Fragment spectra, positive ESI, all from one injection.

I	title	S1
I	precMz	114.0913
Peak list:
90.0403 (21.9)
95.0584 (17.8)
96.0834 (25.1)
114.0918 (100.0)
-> The ion is C6H12NO+. Retention 272 s.

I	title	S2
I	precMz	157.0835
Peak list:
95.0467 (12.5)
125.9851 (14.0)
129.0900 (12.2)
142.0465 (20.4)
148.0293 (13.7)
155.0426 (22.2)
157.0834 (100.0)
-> Ion formula probably C6H14NaO3+. This ion alone may not settle the call. Retention 277 s.

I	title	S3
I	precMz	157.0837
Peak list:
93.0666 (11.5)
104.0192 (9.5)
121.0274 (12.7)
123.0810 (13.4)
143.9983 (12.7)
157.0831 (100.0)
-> Ion formula probably C6H14NaO3+. This ion alone may not settle the call. Retention 279 s.

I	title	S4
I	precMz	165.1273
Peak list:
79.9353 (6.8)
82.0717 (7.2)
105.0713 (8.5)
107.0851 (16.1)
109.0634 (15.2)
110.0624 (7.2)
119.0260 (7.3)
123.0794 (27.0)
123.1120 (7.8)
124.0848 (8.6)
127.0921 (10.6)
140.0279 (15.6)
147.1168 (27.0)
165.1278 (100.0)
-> Likely formula C11H16O ([M+H]+, ion C11H17O+). Retention 290 s.

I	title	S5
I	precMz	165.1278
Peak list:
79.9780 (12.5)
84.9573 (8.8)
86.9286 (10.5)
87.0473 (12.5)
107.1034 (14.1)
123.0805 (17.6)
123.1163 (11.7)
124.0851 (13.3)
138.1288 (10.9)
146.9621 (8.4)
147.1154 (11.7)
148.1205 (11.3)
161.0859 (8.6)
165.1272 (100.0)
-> Ion formula probably C11H17O+. Retention 293 s.

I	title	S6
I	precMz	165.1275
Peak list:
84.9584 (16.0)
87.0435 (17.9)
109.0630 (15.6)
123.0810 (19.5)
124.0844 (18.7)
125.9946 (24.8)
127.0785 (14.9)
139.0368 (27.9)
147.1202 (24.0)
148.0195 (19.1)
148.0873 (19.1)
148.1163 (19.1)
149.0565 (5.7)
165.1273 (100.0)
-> Likely formula C11H16O ([M+H]+, ion C11H17O+). Retention 294 s.

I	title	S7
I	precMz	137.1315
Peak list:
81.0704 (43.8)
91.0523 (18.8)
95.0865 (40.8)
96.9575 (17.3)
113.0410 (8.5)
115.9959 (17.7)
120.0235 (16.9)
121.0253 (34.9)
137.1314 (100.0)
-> The ion is C10H17+. This scan alone may not settle the call. Retention 298 s.

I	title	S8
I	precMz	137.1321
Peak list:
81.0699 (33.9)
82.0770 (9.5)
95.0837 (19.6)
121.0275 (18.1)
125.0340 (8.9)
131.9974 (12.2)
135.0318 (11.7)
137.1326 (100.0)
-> The ion is C10H17+. This scan alone may not settle the call. Retention 301 s.

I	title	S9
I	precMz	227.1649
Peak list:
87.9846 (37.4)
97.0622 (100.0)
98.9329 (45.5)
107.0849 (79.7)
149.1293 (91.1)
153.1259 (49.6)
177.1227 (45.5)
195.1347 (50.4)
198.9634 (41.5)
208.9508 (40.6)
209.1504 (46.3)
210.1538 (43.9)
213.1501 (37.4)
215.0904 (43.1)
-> Likely formula C13H22O3 ([M+H]+, ion C13H23O3+). Much of the strong signal is not assigned to this ion. Retention 302 s.

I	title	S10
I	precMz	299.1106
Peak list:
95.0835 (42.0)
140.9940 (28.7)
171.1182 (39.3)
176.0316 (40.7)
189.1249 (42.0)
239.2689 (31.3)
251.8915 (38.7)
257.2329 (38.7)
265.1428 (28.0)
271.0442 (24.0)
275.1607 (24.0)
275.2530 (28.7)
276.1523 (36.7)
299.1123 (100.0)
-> The ion is C12H20NaO7+. This ion alone may not settle the call. Much of the strong signal is not assigned to this ion. Retention 306 s.

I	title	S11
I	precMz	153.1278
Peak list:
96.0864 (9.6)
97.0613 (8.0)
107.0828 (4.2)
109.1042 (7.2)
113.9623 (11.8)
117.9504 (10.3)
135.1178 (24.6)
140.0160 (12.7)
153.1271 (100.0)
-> Likely formula C10H16O ([M+H]+, ion C10H17O+). Retention 314 s.

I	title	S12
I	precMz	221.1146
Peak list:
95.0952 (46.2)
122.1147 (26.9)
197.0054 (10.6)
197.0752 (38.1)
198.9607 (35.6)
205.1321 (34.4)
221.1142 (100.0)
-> Ion formula probably C11H18NaO3+. This ion alone may not settle the call. Much of the strong signal is not assigned to this ion. Retention 316 s.

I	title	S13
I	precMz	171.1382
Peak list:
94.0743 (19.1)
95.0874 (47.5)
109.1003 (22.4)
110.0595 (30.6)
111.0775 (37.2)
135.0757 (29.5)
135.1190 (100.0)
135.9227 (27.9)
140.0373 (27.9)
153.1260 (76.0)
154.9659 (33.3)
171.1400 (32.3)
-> The ion is C10H19O2+. Retention 317 s.

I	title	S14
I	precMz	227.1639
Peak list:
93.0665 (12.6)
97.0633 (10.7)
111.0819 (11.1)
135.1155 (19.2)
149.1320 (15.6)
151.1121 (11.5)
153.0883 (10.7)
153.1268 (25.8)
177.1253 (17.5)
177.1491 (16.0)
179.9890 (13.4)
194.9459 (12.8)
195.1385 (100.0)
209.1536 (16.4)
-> Likely formula C13H22O3 ([M+H]+, ion C13H23O3+). Confidence 0.84. Retention 319 s.
Candidates for C13H22O3 [M+H]+, with the chance of each: Methyl dihydrojasmonate, CCCCCC1C(=O)CCC1CC(=O)OC (0.24); methyl 2-(1-hydroxy-2-pentylcyclopent-2-en-1-yl)acetate, CCCCCC1=CCCC1(O)CC(=O)OC (0.09); methyl 2-[2-(3-methylbutyl)-3-oxocyclopentyl]acetate, COC(=O)CC1CCC(=O)C1CCC(C)C (0.06); none of these (0.61)
Peaks: 209.1536 = C13H21O2+ (loss of H2O); 195.1385 = C12H19O2+ (loss of CH4O); 177.1491 = C9H21O3+ (loss of C4H2); 153.1268 = C10H17O+ (loss of C3H6O2); 151.1121 = C10H15O+ (loss of C3H8O2); 149.1320 = C11H17+ (loss of C2H6O3); 135.1155 = C10H15+ (loss of C3H8O3); 97.0633 = C6H9O+

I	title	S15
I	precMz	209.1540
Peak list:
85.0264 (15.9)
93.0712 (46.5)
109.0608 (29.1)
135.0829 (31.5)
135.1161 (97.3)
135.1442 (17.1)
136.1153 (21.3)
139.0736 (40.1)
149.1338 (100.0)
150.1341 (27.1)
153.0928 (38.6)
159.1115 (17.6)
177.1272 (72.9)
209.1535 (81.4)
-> The ion is C13H21O2+. This scan alone may not settle the call. Confidence 0.98. Retention 324 s.
Candidates, with the chance of each: Methyl dihydrojasmonate, CCCCCC1C(=O)CCC1CC(=O)OC as [M+H-H2O]+ (0.29); COC(=O)CC1CC2CC1C1CCCC21 as [M+H]+ (0.03); methyl (E)-3-(2,6,6-trimethylcyclohexen-1-yl)prop-2-enoate, COC(=O)C=CC1=C(C)CCCC1(C)C as [M+H]+ (0.03); none of these (0.65)
Peaks: 209.1535 = C13H21O2+ (precursor); 177.1272 = C12H17O+ (loss of CH4O); 149.1338 = C11H17+ (loss of C2H4O2); 135.1161 = C10H15+ (loss of C3H6O2); 93.0712 = C7H9+

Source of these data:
Source given for the study: Homo sapiens
MS platform: maXis
Preparation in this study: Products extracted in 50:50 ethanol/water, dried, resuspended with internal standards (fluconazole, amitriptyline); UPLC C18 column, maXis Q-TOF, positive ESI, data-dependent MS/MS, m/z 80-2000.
Sample: material: personal beauty product; method: UPLC-Q-TOF maXis positive mode
Data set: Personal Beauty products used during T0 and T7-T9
